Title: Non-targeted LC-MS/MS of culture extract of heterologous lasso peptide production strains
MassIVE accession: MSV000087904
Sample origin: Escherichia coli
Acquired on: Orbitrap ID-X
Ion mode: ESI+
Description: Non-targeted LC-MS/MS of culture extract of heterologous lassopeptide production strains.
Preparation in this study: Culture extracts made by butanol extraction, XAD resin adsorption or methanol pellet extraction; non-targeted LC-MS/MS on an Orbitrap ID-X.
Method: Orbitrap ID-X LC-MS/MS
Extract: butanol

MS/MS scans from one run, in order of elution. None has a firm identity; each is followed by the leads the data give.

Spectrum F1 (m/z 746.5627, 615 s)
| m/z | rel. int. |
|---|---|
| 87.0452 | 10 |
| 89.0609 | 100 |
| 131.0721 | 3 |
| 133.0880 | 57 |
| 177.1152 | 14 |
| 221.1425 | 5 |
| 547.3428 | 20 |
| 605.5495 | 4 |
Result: Tentative composition C37H80NO13+. This scan alone may not settle the call.

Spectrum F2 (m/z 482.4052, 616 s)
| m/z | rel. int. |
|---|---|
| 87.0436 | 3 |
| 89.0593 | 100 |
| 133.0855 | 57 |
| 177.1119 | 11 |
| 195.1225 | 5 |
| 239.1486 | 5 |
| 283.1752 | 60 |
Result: C25H56NO7+; most likely C25H52O7 as [M+NH4]+. No structure assigned.
Chance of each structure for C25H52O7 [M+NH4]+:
0.27 CCCCCCCCCCCCCOCCOCCOCCOCCOCCOCCO
0.08 CCCCCCCCCCCC(C)OCCOCCOCCOCCOCCOCCO (in silico)
0.65 none of these
Assigned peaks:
195.1225 C8H19O5+
239.1486 C10H23O6+
283.1752 C12H27O7+ (C13H29N lost)

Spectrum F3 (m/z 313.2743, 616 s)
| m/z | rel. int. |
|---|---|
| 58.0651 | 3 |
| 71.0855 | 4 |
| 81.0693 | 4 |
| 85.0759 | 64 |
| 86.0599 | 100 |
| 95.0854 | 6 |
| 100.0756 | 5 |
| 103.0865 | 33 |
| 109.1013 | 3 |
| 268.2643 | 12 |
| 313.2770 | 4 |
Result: Ion formula C19H37O3+; adduct and structure open. This scan alone may not settle the call. Much of the strong signal is not assigned to this ion.
